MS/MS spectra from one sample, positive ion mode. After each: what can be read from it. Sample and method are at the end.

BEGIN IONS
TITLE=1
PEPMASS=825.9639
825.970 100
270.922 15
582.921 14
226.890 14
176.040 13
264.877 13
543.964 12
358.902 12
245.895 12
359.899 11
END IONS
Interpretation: No confident formula. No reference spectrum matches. Elutes at 480 s.

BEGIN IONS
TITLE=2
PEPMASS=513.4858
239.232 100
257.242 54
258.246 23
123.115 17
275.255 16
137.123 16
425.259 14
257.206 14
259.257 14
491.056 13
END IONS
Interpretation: Tentative composition C32H65O4+. This ion alone may not settle the call. Much of the strong signal is not assigned to this ion. Elutes at 458 s.

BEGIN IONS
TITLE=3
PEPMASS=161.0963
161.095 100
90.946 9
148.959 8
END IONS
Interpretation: Tentative composition C11H13O+. May be an in-source fragment. Elutes at 366 s.

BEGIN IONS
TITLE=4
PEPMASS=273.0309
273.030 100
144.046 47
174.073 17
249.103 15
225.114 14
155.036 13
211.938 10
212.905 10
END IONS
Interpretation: The ion is C13H9N2O3S+. This scan alone may not settle the call. Elutes at 239 s.

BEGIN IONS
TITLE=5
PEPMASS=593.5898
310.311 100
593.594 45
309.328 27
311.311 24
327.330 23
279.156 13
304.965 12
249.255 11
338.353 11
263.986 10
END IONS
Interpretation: C38H77N2O2+; most likely C38H76N2O2 as [M+H]+. No structure assigned. This scan alone may not settle the call. Elutes at 542 s.
Candidates for C38H76N2O2 [M+H]+, with the chance of each: CCCCCCCCCCCCCCCCCC(=O)NCCNC(=O)CCCCCCCCCCCCCCCCC 0.46; N-(2-aminoethyl)-N-octadecanoyloctadecanamide, CCCCCCCCCCCCCCCCCC(=O)N(CCN)C(=O)CCCCCCCCCCCCCCCCC 0.03; other 0.51
Peaks: 593.594 C38H77N2O2+ precursor; 310.311 C20H40NO+; 309.328 C20H41N2+; 249.255 C18H33+

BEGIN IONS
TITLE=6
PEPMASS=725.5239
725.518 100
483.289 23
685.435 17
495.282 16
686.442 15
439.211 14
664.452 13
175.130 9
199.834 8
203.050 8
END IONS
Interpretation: Tentative composition C38H76O10P+. What was isolated is the M+2 isotope of that ion. Elutes at 569 s.

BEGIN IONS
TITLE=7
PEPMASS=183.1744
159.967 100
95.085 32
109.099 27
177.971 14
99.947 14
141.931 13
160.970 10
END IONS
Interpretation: Tentative composition C12H23O+. Much of the strong signal is not assigned to this ion. Elutes at 378 s.

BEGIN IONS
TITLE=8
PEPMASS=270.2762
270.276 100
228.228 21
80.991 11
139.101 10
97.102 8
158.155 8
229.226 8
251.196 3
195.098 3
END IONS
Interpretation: Tentative composition C17H36NO+. This scan alone may not settle the call. Elutes at 439 s.

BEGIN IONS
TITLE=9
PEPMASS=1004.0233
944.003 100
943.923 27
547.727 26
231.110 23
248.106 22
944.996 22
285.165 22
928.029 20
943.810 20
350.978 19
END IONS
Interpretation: Precursor loses C2H4O2 to 944.003. No confident formula. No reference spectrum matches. Elutes at 309 s.

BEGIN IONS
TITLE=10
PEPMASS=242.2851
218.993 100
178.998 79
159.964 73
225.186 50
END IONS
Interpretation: Tentative composition C16H36N+. Much of the strong signal is not assigned to this ion. Elutes at 344 s.

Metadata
Source: Staphylococcus aureus
MS platform: maXis
This injection: material: bacterial isolate extract; extract: ethyl acetate/methanol 50/50, SPE Oasis HLB; clinical group: atopic dermatitis
Data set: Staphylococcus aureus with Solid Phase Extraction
Keywords: metabolomics, LC-MS
Repository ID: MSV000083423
